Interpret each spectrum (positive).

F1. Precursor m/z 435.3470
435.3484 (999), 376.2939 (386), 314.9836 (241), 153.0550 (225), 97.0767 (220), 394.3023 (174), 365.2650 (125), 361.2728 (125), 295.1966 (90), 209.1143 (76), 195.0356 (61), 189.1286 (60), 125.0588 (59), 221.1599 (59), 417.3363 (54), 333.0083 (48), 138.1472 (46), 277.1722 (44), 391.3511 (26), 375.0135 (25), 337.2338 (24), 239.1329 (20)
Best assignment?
Best ion formula, uncertain: C27H47O4+. This scan alone may not settle the call. Observed at 4.6 min.

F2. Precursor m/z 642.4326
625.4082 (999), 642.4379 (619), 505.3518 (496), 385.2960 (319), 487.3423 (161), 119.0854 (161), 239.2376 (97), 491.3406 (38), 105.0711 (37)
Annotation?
Formula candidates: C38H60NO7+, score 0.38. Precursor loses NH3 to 625.4082. By mass alone: 119.0854 C9H11+. Observed at 4.7 min.

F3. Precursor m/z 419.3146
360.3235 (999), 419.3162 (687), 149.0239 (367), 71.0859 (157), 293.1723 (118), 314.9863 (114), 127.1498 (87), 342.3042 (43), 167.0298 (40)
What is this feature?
The ion is C26H43O4+. This scan alone may not settle the call. Observed at 4.6 min.

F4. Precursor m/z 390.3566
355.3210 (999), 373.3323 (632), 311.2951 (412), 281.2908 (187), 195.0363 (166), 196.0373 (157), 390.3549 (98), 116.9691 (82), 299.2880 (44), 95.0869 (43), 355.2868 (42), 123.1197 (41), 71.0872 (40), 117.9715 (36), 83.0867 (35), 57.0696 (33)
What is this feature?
Likely formula C22H44O4 ([M+NH4]+, ion C22H48NO4+). Estimated probability 0.98. Observed at 4.3 min.
Fragment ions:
  95.0869 = C7H11+
  311.2951 = C20H39O2+ (C2H9NO2 lost)
  355.3210 = C22H43O3+ (H2O + NH3 lost)
  373.3323 = C22H45O4+ (NH3 lost)
  390.3549 = C22H48NO4+ precursor

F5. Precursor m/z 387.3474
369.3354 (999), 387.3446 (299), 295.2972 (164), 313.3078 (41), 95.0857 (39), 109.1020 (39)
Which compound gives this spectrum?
Probably MG 20:0, C23H46O4, as [M+H]+. Estimated probability 0.88. Observed at 4.8 min.
Fragment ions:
  369.3354 = C23H45O3+ (H2O lost)
  387.3446 = C23H47O4+ precursor

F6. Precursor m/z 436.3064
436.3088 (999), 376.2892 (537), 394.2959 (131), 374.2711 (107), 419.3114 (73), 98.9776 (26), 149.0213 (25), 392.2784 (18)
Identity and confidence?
Precursor loses C2H2O to 394.2959, C2H4O2 to 376.2892. Observed at 4.7 min.

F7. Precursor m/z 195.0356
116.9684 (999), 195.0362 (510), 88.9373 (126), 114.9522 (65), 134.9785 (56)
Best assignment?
Reads as inorganic or metal-containing ion. Estimated probability 0.80. Observed at 4.4 min.

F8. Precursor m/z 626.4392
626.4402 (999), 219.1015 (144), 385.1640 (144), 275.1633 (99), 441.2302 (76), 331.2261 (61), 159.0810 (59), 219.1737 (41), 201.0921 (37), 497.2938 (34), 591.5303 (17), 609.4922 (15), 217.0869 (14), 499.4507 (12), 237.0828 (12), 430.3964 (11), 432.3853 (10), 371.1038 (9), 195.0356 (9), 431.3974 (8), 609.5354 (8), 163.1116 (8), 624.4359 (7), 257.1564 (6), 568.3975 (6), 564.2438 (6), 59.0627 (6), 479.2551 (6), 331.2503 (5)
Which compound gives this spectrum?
[M+NH4]+ of C38H56O6; best candidate, uncertain: CC(C)(C)c1cc(CCC(=O)OCC=CCOC(=O)CCc2cc(C(C)(C)C)c(O)c(C(C)(C)C)c2)cc(C(C)(C)C)c1O. Estimated probability 0.54. Observed at 4.4 min.
Fragment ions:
  159.0810 = C11H11O+
  163.1116 = C11H15O+
  201.0921 = C13H13O2+
  217.0869 = C13H13O3+
  219.1015 = C13H15O3+
  219.1737 = C15H23O+
  275.1633 = C17H23O3+
  331.2261 = C21H31O3+
  385.1640 = C22H25O6+
  432.3853 = C28H50NO2+
  441.2302 = C26H33O6+
  497.2938 = C30H41O6+
  568.3975 = C35H54NO5+ (C3H6O lost)
  626.4402 = C38H60NO6+ precursor
Possible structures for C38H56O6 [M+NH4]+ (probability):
  CC(C)(C)c1cc(CCC(=O)OCC=CCOC(=O)CCc2cc(C(C)(C)C)c(O)c(C(C)(C)C)c2)cc(C(C)(C)C)c1O 0.54
  none of these 0.46

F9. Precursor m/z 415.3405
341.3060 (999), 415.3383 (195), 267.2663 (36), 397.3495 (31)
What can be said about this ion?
Formula candidates: C24H47O5+, score 0.92. Top candidate: [M+H]+ of C24H46O5. Observed at 4.5 min.

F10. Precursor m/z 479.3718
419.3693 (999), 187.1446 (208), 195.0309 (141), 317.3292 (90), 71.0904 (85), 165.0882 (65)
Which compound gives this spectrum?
The ion is C29H51O5+. This scan alone may not settle the call. Observed at 4.3 min.

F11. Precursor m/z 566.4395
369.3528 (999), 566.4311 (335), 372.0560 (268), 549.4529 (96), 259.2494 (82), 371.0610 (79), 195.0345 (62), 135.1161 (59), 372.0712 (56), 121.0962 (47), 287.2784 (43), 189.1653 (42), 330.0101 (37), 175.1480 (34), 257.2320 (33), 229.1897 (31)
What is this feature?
Tentatively cholesteryl galactoside, CC(C)CCCC(C)C1CCC2C3CC=C4CC(OC5OC(CO)C(O)C(O)C5O)CCC4(C)C3CCC12C or a related isomer (C33H56O6, [M+NH4]+). This scan alone may not settle the call. Estimated probability 0.60. Observed at 4.3 min.
Fragment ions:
  135.1161 = C10H15+
  189.1653 = C14H21+
  369.3528 = C27H45+
Possible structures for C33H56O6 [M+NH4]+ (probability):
  cholesteryl galactoside, CC(C)CCCC(C)C1CCC2C3CC=C4CC(OC5OC(CO)C(O)C(O)C5O)CCC4(C)C3CCC12C 0.60
  none of these 0.40

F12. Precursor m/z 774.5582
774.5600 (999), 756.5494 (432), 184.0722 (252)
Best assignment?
Best ion formula, uncertain: C42H81NO9P+. This scan alone may not settle the call. Observed at 4.5 min.

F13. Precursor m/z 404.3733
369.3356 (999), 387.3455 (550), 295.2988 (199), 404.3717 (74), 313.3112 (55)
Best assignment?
Tentatively the lipid MG 20:0 (C23H46O4, [M+NH4]+). Estimated probability 0.52. Observed at 4.8 min.
Fragment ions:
  295.2988 = C20H39O+
  313.3112 = C20H41O2+ (C3H9NO2 lost)
  369.3356 = C23H45O3+ (H2O + NH3 lost)
  387.3455 = C23H47O4+ (NH3 lost)
  404.3717 = C23H50NO4+ precursor

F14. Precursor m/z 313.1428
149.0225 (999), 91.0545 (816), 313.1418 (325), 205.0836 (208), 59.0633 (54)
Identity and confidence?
[M+H]+ of C19H20O4; probably Benzyl butyl phthalate, CCCCOC(=O)c1ccccc1C(=O)OCc1ccccc1 or a near isomer. Estimated probability 0.81. Observed at 4.5 min.
Fragment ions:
  91.0545 = C7H7+
  149.0225 = C8H5O3+
  313.1418 = C19H21O4+ precursor
Possible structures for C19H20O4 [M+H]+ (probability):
  Benzyl butyl phthalate, CCCCOC(=O)c1ccccc1C(=O)OCc1ccccc1 0.45
  none of these 0.55

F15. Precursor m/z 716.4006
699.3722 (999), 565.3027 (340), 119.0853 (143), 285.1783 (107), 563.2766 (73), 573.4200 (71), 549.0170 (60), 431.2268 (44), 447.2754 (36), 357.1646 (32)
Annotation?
By mass alone: 119.0853 C9H11+. Observed at 4.3 min.

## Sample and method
Organism: Homo sapiens
This injection: clinical group: healthy control; material: fasted plasma; method: positive mode QTOF
Study: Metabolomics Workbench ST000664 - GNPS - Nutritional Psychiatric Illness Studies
